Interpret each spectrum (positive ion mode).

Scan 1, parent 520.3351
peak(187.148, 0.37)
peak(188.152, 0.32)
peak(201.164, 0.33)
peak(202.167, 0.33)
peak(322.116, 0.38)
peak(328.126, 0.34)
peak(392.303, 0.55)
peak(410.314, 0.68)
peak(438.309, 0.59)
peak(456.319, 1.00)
Ion formula C30H47O7+; adduct and structure open. The selected precursor is its M+1 isotope peak. Elutes at 5.1 min.

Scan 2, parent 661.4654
peak(221.115, 0.02) = C11H18NaO3+
peak(277.141, 0.02) = C14H22NaO4+
peak(313.274, 0.03) = C19H37O3+
peak(349.199, 0.22) = C18H30NaO5+
peak(405.225, 0.16) = C21H34NaO6+
peak(533.382, 0.07) = C30H54NaO6+
peak(547.400, 0.01) = C33H55O6+
peak(661.465, 1.00) = C37H66NaO8+ precursor
Likely formula C37H66O8 ([M+Na]+, ion C37H66NaO8+). (p = 0.95). Elutes at 8.1 min.
Candidates for C37H66O8 [M+Na]+, with the chance of each: CCCCCCCCCCCCCCCC(=O)OCC(O)COC(=O)CC=CCC1C(O)CC(O)C1C=CC(O)CCCCC: 17%; CCCCCC(O)C=CC1C(O)CC(O)C1CC=CCC(=O)OCC(O)COC(=O)CCCCCCCCCCCCC(C)C: 15%; something else: 68%

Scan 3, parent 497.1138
peak(85.029, 0.54) = C4H5O2+
peak(105.019, 0.32) = C3H5O4+
peak(109.029, 0.45) = C6H5O2+
peak(127.039, 1.00) = C6H7O3+
peak(145.050, 0.17) = C6H9O4+
peak(169.050, 0.31) = C8H9O4+
peak(187.060, 0.18) = C8H11O5+
peak(189.039, 0.28) = C7H9O6+
peak(231.050, 0.18) = C9H11O7+
peak(273.061, 0.73) = C11H13O8+
Best ion formula, uncertain: C18H25O16+. (p = 0.77). Elutes at 6.0 min.

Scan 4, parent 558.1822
peak(181.050, 1.00) = C9H9O4+
peak(199.060, 0.15) = C9H11O5+
peak(325.092, 0.13) = C15H17O8+
peak(343.103, 0.11) = C15H19O9+
Tentatively COc1cc(C(=O)OCC2OC(OC(=O)c3cc(OC)c(O)c(OC)c3)C(O)C(O)C2O)cc(OC)c1O or a related isomer (C24H28O14, [M+NH4]+). Likely class: Tannins. (p = 0.52). Elutes at 4.3 min.
Candidates for C24H28O14 [M+NH4]+, with the chance of each: COc1cc(C(=O)OCC2OC(Oc3c(OC)cc(C(=O)O)cc3OC)C(O)C(O)C2O)cc(OC)c1O: 30%; COc1cc(C(=O)OCC2OC(OC(=O)c3cc(OC)c(O)c(OC)c3)C(O)C(O)C2O)cc(OC)c1O: 30%; something else: 40%

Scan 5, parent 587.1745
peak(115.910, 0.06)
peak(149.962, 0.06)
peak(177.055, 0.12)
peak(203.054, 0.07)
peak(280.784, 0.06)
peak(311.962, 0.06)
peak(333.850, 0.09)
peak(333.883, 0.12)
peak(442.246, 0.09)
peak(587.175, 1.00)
Best ion formula, uncertain: C27H32NaO13+. Elutes at 4.8 min.

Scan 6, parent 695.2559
peak(85.029, 0.24) = C4H5O2+
peak(161.060, 0.17) = C10H9O2+
peak(167.070, 1.00) = C9H11O3+
peak(175.076, 0.89) = C11H11O2+
peak(191.071, 0.19) = C11H11O3+
peak(193.086, 0.57) = C11H13O3+
peak(321.113, 0.24) = C20H17O4+
peak(341.139, 0.45) = C20H21O5+
peak(353.138, 0.40) = C21H21O5+
peak(355.152, 0.16)
Best ion formula, uncertain: C33H43O16+. Likely class: 2-arylbenzofuran flavonoids. (p = 0.89). Elutes at 4.4 min.

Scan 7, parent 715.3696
peak(85.029, 0.14) = C4H5O2+
peak(109.029, 0.14) = C6H5O2+
peak(127.039, 0.34) = C6H7O3+
peak(203.143, 0.14) = C14H19O+
peak(334.049, 0.19)
peak(403.299, 0.50) = C29H39O+
peak(421.310, 1.00) = C29H41O2+
peak(439.321, 0.26) = C29H43O3+
peak(449.306, 0.43) = C30H41O3+
peak(467.317, 0.73) = C30H43O4+
Likely formula C39H54O12 ([M+H]+, ion C39H55O12+). (p = 0.80). Elutes at 6.4 min.

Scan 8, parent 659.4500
peak(177.089, 0.04) = C9H14NaO2+
peak(193.120, 0.05) = C10H18NaO2+
peak(223.131, 0.03) = C11H20NaO3+
peak(313.274, 0.03) = C19H37O3+
peak(317.178, 0.02)
peak(335.256, 0.01) = C19H36NaO3+
peak(347.183, 0.22) = C18H28NaO5+
peak(403.210, 0.16) = C21H32NaO6+
peak(573.415, 0.02)
peak(659.450, 1.00) = C37H64NaO8+ precursor
Likely formula C37H64O8 ([M+Na]+, ion C37H64NaO8+). (p = 0.71). Elutes at 8.4 min.

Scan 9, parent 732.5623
peak(262.253, 0.16) = C18H32N+
peak(263.237, 0.04) = C18H31O+
peak(272.259, 0.06) = C16H34NO2+
peak(280.264, 0.19) = C18H34NO+
peak(298.274, 0.08) = C18H36NO2+
peak(333.151, 0.21)
peak(534.488, 0.18) = C34H64NO3+
peak(552.499, 1.00) = C34H66NO4+
peak(570.510, 0.43) = C34H68NO5+
A weak lead: HexCer 34:1;O4, C40H77NO10, [M+H]+. (p = 0.51). Elutes at 8.4 min.

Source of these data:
Sample origin: Monarda punctata
Acquired on: Orbitrap Fusion
Setting: botanical garden, adult live plants
Material: stem
Data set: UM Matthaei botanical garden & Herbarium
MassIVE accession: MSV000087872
